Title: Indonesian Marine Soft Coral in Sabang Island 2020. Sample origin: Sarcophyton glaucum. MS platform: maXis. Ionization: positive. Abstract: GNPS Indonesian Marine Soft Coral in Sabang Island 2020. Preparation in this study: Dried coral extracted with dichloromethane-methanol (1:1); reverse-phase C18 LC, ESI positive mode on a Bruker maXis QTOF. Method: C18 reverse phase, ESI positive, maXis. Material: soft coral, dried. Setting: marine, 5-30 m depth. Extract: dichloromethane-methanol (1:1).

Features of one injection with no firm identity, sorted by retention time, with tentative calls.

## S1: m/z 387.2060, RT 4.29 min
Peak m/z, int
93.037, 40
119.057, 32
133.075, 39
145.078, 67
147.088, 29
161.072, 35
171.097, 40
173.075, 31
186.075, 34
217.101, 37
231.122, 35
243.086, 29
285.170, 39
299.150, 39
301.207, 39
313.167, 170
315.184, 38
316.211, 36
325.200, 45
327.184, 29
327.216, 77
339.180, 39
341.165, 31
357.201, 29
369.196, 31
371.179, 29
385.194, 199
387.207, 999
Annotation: Losses from the precursor: H2O to 369.196, C2H4O2 to 327.184.

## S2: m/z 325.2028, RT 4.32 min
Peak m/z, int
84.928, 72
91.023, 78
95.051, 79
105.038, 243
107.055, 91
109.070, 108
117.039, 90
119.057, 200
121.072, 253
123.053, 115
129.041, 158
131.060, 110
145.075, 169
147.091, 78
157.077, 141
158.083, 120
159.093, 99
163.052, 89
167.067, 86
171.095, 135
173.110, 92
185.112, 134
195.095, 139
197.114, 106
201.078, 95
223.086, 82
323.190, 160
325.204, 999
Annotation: No annotation.

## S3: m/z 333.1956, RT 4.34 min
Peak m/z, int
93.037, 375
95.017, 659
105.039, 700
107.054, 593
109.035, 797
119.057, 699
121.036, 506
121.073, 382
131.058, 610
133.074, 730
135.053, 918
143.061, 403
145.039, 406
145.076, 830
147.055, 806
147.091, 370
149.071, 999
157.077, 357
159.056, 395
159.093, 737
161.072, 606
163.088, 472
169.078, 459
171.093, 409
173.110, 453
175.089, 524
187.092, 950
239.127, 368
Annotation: Small ions: 145.076 C9H9N2+, 143.061 C9H7N2+.

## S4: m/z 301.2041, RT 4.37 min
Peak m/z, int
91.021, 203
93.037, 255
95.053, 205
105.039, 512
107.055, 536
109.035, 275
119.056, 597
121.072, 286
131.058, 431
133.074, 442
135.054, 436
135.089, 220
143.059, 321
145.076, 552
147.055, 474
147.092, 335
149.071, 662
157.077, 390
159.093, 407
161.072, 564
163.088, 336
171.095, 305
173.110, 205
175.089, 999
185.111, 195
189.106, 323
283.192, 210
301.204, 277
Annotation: No confident match or formula.

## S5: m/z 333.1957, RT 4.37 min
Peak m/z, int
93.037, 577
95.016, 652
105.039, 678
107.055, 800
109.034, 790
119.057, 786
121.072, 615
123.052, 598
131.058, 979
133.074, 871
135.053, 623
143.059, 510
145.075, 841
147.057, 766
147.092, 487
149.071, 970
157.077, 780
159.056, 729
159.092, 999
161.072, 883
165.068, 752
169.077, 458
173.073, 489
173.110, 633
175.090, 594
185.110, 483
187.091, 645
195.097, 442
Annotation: Not annotated.

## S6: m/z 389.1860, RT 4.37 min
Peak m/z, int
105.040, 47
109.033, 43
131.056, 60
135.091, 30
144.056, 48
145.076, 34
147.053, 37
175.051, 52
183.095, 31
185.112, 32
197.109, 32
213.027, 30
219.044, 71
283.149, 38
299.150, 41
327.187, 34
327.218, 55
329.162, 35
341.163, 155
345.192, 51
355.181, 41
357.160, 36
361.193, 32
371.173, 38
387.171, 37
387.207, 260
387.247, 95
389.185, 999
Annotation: Losses from the precursor: CH4O to 357.160. Small ions: 145.076 C9H9N2+.

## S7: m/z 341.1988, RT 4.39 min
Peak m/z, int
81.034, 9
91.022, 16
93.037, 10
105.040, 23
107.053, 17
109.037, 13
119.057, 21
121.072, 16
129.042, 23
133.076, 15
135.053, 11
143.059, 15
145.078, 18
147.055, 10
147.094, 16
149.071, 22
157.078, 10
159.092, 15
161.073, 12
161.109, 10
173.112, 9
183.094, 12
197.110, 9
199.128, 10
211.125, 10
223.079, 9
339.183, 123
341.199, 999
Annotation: No annotation.

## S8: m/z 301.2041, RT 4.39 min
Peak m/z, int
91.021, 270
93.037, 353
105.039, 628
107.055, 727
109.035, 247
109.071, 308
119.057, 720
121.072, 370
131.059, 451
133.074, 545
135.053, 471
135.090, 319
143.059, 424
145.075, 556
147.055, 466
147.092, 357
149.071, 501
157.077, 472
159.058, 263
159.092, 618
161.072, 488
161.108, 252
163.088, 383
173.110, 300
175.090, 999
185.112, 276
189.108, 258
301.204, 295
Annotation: Unknown.

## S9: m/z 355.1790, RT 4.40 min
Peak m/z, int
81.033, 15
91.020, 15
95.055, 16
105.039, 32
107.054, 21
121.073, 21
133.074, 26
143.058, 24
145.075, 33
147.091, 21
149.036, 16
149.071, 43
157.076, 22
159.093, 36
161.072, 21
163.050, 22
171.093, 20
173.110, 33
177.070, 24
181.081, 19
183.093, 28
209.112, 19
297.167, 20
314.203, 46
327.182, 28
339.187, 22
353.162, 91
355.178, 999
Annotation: Small ions: 157.076 C10H9N2+, 81.033 C5H5O+.

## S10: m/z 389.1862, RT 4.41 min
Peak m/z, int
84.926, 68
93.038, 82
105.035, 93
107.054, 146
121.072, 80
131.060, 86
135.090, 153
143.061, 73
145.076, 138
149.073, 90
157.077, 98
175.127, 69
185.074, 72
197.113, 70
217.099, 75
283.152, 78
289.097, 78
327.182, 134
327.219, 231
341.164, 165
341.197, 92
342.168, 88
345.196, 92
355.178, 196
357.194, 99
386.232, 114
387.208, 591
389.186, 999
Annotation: Losses from the precursor: CO2 to 345.196. Small ions: 145.076 C9H9N2+.

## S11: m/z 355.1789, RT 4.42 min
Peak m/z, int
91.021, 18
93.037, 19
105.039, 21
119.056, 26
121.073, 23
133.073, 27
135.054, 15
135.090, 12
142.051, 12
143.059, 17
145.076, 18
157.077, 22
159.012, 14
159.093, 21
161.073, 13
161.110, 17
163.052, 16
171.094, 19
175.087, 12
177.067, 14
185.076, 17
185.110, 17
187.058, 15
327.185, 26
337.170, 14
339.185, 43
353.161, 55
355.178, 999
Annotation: Small ions: 157.077 C10H9N2+, 145.076 C9H9N2+.

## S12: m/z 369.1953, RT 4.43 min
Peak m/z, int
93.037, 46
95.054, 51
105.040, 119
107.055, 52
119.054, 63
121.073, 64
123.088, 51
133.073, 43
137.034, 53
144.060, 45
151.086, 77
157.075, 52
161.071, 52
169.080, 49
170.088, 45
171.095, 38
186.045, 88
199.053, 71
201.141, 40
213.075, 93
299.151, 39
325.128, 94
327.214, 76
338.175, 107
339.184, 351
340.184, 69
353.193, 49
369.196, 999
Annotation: Losses from the precursor: CH2O to 339.184. Small ions: 151.086 C8H11N2O+, 137.034 C6H5N2O2+.

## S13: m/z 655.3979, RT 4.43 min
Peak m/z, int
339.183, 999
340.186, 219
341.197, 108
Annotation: Ion formula C40H56NaO6+; adduct and structure open.

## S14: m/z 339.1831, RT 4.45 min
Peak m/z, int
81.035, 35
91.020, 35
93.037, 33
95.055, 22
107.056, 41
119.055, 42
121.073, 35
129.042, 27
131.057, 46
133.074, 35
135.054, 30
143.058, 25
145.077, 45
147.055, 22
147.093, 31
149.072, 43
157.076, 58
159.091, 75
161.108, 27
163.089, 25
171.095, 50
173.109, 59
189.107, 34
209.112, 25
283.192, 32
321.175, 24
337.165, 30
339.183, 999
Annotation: Small ions: 157.076 C10H9N2+.

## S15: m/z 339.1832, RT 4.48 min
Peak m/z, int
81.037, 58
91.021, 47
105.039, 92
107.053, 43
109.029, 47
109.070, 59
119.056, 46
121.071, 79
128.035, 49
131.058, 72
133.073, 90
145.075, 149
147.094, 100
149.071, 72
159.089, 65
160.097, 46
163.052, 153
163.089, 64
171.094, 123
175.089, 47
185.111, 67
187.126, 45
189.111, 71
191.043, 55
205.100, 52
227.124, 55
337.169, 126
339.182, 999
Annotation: Small ions: 128.035 C5H6NO3+.
